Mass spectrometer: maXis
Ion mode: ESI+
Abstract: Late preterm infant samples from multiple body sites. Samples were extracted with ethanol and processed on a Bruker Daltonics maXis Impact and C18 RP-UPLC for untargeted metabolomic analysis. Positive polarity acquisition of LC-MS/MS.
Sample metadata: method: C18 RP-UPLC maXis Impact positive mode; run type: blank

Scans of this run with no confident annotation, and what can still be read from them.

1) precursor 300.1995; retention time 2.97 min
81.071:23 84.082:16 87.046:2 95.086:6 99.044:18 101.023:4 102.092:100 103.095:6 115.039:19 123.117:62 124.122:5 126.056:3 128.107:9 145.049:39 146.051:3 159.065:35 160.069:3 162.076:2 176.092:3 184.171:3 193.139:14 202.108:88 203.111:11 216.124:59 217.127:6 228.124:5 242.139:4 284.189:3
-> Probably not a sample metabolite as such: magnesium adduct ion, MgC12H31NO4Na+. Estimated probability 0.56.

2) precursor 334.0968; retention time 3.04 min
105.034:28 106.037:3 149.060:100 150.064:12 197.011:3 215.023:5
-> No formula scored well. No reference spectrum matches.

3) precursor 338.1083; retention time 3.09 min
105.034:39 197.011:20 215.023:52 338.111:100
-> Ion formula probably C18H18NaO5+. The selected precursor is its M+1 isotope peak.

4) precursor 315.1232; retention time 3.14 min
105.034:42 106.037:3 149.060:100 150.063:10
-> Tentatively Diethylene glycol dibenzoate, O=C(OCCOCCOC(=O)c1ccccc1)c1ccccc1 (C18H18O5, [M+H]+). Estimated probability 0.56.
Structure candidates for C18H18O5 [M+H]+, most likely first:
- 0.56 Diethylene glycol dibenzoate, O=C(OCCOCCOC(=O)c1ccccc1)c1ccccc1
- 0.44 not listed
Peaks:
- 105.034 C7H5O+
- 149.060 C9H9O2+ loss of C9H10O3

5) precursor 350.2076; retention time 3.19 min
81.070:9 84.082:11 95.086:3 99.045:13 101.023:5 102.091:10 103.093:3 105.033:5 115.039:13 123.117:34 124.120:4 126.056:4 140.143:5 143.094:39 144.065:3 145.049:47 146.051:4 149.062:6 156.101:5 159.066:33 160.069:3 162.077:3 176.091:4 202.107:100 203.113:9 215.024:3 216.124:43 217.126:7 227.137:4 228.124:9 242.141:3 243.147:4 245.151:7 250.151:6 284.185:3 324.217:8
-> Tentatively Ile-Ala-Phe, CCC(C)C(N)C(=O)NC(C)C(=O)NC(Cc1ccccc1)C(=O)O or a related isomer (C18H27N3O4, [M+H]+). Likely class: Polypeptides. A better scan would help confirm this. Estimated probability 0.64.
Structure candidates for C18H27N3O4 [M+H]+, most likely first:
- 0.64 Ile-Ala-Phe, CCC(C)C(N)C(=O)NC(C)C(=O)NC(Cc1ccccc1)C(=O)O
- 0.05 Leu-Ala-Phe, CC(C)CC(N)C(=O)NC(C)C(=O)NC(Cc1ccccc1)C(=O)O
- 0.31 not listed
Peaks:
- 81.070 C6H9+
- 84.082 C5H10N+
- 99.045 C5H7O2+
- 101.023 C4H5O3+
- 102.091 C5H12NO+
- 105.033 C7H5O+
- 115.039 C5H7O3+
- 123.117 C9H15+
- 126.056 C6H8NO2+
- 140.143 C9H18N+
- 145.049 C6H9O4+
- 156.101 C8H14NO2+ loss of C10H14N2O2
- 159.066 C7H11O4+ loss of C11H17N3
- 202.107 C9H16NO4+ loss of C9H12N2
- 216.124 C10H18NO4+ loss of C8H10N2
- 228.124 C11H18NO4+ loss of C7H10N2
- 245.151 C11H21N2O4+ loss of C7H7N

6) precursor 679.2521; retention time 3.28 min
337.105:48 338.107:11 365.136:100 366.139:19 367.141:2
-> Ion formula probably C38H40NaO10+. Another ion of the same compound would help confirm this. Estimated probability 0.78.

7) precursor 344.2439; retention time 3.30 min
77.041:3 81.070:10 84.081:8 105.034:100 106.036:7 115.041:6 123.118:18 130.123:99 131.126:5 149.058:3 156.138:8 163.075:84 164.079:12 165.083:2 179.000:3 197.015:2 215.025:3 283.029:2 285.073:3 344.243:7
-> Fragments with one fitting formula: 123.118 C9H15+, 84.081 C5H10N+. No formula scored well. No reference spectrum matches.

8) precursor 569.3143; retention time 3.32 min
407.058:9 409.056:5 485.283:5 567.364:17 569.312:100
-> Ion formula C24H50NaO13+; adduct and structure open. Another ion of the same compound would help confirm this.

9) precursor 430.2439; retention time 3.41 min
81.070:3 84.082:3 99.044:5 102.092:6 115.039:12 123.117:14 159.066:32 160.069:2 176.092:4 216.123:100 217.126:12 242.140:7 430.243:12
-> [M+H]+ of C21H35NO8, probably COC(=O)CCC(=O)OCCN1C(C)(C)CC(OC(=O)CCC(=O)OC)CC1(C)C. Likely class: Carboxylic acids and derivatives. Estimated probability 0.78.
Structure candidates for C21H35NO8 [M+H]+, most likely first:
- 0.78 COC(=O)CCC(=O)OCCN1C(C)(C)CC(OC(=O)CCC(=O)OC)CC1(C)C
- 0.22 not listed
Peaks:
- 99.044 C5H7O2+
- 102.092 C5H12NO+
- 115.039 C5H7O3+
- 123.117 C9H15+
- 159.066 C7H11O4+
- 216.123 C10H18NO4+
- 242.140 C12H20NO4+ loss of C9H16O4
- 430.243 C21H36NO8+ precursor

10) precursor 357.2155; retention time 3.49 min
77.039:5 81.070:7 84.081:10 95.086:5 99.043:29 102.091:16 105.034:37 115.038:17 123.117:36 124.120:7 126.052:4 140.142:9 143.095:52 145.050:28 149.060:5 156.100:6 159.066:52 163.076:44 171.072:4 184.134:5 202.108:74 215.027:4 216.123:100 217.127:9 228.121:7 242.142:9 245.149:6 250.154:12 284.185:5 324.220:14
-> Probably not a sample metabolite as such: magnesium adduct ion, MgC17H34N2O2Cl+. Estimated probability 0.51.

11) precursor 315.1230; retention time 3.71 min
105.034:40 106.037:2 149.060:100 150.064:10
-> Tentatively Diethylene glycol dibenzoate, O=C(OCCOCCOC(=O)c1ccccc1)c1ccccc1 (C18H18O5, [M+H]+). Estimated probability 0.56.
Structure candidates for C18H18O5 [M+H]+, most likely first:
- 0.56 Diethylene glycol dibenzoate, O=C(OCCOCCOC(=O)c1ccccc1)c1ccccc1
- 0.44 not listed
Peaks:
- 105.034 C7H5O+
- 149.060 C9H9O2+ loss of C9H10O3

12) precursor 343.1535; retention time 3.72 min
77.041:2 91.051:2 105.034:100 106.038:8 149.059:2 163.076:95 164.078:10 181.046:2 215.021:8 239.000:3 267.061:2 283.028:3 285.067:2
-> Tentatively Di(propylene glycol) dibenzoate, CC(COCC(C)OC(=O)c1ccccc1)OC(=O)c1ccccc1 (C20H22O5, [M+H]+). Likely class: Benzene and substituted derivatives. Estimated probability 0.60.
Structure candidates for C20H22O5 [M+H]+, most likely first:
- 0.60 Di(propylene glycol) dibenzoate, CC(COCC(C)OC(=O)c1ccccc1)OC(=O)c1ccccc1
- 0.11 2-(2-benzoyloxypropoxy)propyl benzoate, CC(COC(=O)c1ccccc1)OCC(C)OC(=O)c1ccccc1
- 0.10 3-(3-benzoyloxypropoxy)propyl benzoate, O=C(OCCCOCCCOC(=O)c1ccccc1)c1ccccc1
- 0.09 2-(1-benzoyloxypropan-2-yloxy)propyl benzoate, CC(COC(=O)c1ccccc1)OC(C)COC(=O)c1ccccc1
- 0.10 not listed
Peaks:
- 105.034 C7H5O+
- 163.076 C10H11O2+ loss of C10H12O3

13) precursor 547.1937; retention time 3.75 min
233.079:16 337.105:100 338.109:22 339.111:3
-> Tentative formulas, best first: C26H31N2O11+ (score 0.10, explains 95%). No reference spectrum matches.

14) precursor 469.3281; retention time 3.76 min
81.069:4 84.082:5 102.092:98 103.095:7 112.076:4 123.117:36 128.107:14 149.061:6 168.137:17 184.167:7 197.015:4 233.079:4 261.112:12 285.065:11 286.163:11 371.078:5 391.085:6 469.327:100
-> Ion formula probably C25H45N2O6+. Estimated probability 0.52.
Peaks:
- 81.069 C6H9+
- 84.082 C5H10N+
- 102.092 C5H12NO+
- 123.117 C9H15+
- 128.107 C7H14NO+
- 149.061 C9H9O2+
- 168.137 C10H18NO+
- 286.163 C14H24NO5+ loss of C11H21NO
- 469.327 C25H45N2O6+ precursor

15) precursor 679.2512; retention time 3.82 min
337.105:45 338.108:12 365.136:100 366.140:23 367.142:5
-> Tentative formulas, best first: C40H39O10+ (score 0.13, explains 100%). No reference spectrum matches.
